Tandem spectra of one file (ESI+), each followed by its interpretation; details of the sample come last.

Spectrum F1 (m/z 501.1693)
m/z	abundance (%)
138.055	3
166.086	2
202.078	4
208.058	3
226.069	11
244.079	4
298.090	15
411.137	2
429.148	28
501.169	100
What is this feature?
Likely (NAG)(anNAM)-None, CC(=O)NC1C(OC2C3COC(O3)C(NC(C)=O)C2OC(C)C(=O)O)OC(CO)C(O)C1O (C19H30N2O12, [M+Na]+). Estimated probability 0.76. Observed at 105 s.
Peaks: m/z 501.169 precursor; m/z 429.148 C16H26N2NaO10+ (C3H4O2 lost); m/z 411.137 C16H24N2NaO9+ (C3H6O3 lost); m/z 298.090 C11H17NNaO7+; m/z 244.079 C8H15NNaO6+; m/z 226.069 C8H13NNaO5+; m/z 208.058 C8H11NNaO4+; m/z 166.086 C9H12NO2+; m/z 138.055 C7H8NO2+
Chance of each structure for C19H30N2O12 [M+Na]+: (NAG)(anNAM)-None, CC(=O)NC1C(OC2C3COC(O3)C(NC(C)=O)C2OC(C)C(=O)O)OC(CO)C(O)C1O: 76%; other: 24%

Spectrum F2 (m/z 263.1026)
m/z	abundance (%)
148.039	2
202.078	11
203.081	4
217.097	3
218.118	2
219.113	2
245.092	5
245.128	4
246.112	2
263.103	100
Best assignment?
Ion formula probably C13H15N2O4+. This ion alone may not settle the call. Estimated probability 0.61. Observed at 105 s.
Peaks: m/z 263.103 precursor; m/z 245.092 C13H13N2O3+ (H2O lost); m/z 219.113 C12H15N2O2+ (CO2 lost); m/z 217.097 C12H13N2O2+ (CH2O2 lost); m/z 148.039 C8H6NO2+ (C5H9NO2 lost)

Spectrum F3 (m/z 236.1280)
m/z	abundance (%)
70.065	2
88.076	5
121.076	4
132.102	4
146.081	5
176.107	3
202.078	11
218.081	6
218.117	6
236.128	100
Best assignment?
Ion formula probably C13H18NO3+. Estimated probability 0.65. Observed at 106 s.
Peaks: m/z 236.128 precursor; m/z 218.117 C13H16NO2+ (H2O lost); m/z 176.107 C11H14NO+ (C2H4O2 lost); m/z 146.081 C6H12NO3+ (C7H6 lost); m/z 132.102 C6H14NO2+ (C7H4O lost); m/z 88.076 C4H10NO+ (C9H8O2 lost); m/z 70.065 C4H8N+ (C9H10O3 lost)

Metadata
Mass spectrometer: Orbitrap Exploris 120
Preparation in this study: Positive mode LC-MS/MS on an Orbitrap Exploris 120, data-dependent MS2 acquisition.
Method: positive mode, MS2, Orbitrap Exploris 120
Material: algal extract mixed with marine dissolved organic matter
Project: DOM Interlab LCMS Study - Lab 19
MassIVE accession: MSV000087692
